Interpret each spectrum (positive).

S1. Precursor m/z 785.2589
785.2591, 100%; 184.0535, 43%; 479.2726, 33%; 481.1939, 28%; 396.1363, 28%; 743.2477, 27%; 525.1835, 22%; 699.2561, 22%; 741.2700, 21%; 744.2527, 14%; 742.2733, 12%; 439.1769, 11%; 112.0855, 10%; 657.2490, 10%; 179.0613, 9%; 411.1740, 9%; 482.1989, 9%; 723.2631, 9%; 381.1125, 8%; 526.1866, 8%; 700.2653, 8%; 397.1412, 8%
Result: Neutral losses: C2H2O to 743.2477, CO2 to 741.2700, C3H2O3 to 699.2561. Retention time: 5.8 min.

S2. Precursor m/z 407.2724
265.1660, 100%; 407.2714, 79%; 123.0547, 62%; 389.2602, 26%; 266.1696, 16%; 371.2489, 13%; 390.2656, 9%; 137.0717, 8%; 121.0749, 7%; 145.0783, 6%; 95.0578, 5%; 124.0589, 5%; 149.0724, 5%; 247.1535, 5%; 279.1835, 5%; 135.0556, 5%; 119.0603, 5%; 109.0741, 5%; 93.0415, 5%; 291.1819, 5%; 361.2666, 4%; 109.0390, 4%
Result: Neutral losses: H2O to 389.2602, 2 H2O to 371.2489. Small ions: 119.0603 C7H7N2+. Retention time: 6.4 min.

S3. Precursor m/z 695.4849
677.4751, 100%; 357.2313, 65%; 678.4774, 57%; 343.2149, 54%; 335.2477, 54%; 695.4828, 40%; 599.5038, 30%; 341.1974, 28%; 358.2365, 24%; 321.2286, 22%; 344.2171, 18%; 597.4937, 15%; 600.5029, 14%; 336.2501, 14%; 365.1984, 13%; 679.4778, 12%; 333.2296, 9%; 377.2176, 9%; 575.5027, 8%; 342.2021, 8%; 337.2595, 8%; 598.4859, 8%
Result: Neutral losses: H2O to 677.4751. Retention time: 6.9 min.

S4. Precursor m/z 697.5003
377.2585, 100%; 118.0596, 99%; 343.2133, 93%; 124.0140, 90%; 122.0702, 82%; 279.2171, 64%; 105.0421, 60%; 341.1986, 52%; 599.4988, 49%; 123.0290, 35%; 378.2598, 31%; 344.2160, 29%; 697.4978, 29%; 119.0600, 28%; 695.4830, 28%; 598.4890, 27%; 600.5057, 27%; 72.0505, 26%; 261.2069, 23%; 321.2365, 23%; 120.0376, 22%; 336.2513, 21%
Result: No confident match or formula. Retention time: 7.2 min.

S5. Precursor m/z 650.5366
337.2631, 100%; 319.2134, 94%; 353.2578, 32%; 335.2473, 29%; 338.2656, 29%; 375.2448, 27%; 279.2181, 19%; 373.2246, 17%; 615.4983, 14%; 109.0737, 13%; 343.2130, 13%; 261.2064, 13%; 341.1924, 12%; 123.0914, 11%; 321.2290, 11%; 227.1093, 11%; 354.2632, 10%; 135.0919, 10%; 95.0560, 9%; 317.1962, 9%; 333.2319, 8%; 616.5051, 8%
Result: Neutral losses: H2O + NH3 to 615.4983. Small ions: 135.0919 C8H11N2+, 123.0914 C7H11N2+. Retention time: 7.6 min.

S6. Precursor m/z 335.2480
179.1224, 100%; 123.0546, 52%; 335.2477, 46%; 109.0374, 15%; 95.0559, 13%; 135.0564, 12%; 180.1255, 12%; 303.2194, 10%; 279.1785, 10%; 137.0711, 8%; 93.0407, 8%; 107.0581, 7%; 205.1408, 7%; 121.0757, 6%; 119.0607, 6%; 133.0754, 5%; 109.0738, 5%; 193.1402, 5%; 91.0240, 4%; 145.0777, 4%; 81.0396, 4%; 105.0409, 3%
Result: Small ions: 133.0754 C8H9N2+, 121.0757 C7H9N2+, 119.0607 C7H7N2+. Retention time: 6.5 min.

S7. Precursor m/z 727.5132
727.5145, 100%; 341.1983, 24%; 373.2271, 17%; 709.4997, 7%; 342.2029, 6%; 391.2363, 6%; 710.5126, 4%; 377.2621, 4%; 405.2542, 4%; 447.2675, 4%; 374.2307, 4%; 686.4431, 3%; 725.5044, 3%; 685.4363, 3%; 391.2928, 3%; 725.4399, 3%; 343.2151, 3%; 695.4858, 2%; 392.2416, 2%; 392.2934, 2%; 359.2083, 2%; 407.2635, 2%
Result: Neutral losses: H2O to 709.4997, CH4O to 695.4858. Retention time: 7.0 min.

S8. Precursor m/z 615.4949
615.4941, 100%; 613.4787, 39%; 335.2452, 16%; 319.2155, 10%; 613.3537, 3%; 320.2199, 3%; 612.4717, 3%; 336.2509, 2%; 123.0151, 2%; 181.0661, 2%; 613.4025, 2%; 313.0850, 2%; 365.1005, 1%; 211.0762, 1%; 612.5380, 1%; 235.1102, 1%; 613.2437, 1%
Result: Ranked ion formulas (unconfirmed): C34H67N2O7+, score 0.24. Retention time: 8.0 min.

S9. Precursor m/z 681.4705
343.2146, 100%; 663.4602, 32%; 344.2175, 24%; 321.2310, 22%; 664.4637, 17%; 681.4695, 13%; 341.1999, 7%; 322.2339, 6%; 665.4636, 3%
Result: Neutral losses: H2O to 663.4602. Ranked ion formulas (unconfirmed): C37H65N2O9+, score 0.38. Retention time: 6.4 min.

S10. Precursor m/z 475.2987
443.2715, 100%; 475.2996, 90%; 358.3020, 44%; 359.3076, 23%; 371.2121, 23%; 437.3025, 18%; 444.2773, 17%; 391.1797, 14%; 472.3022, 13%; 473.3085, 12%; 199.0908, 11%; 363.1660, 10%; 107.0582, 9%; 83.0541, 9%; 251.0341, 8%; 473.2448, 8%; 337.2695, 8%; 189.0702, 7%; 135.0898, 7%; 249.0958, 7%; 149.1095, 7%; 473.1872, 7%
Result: Neutral losses: CH4O to 443.2715. Retention time: 5.9 min.

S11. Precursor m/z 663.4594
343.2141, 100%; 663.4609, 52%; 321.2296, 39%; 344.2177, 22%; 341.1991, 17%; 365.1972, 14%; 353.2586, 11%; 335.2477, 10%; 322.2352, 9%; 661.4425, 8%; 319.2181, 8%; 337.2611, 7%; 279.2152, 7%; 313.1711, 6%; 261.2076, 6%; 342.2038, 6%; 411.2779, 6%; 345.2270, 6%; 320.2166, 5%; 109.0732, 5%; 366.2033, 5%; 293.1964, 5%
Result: Ranked ion formulas (unconfirmed): C37H63N2O8+, score 0.30. Retention time: 7.0 min.

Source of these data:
Source: Connopus acervatus
Acquired on: impact HD
Material: mushroom fruiting body tissue
Extract: methanol
Setting: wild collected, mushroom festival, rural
Title: Mount Pisgah Mushrooms 2019 Samples
Tags: Mushrooms, Mount Pisgah
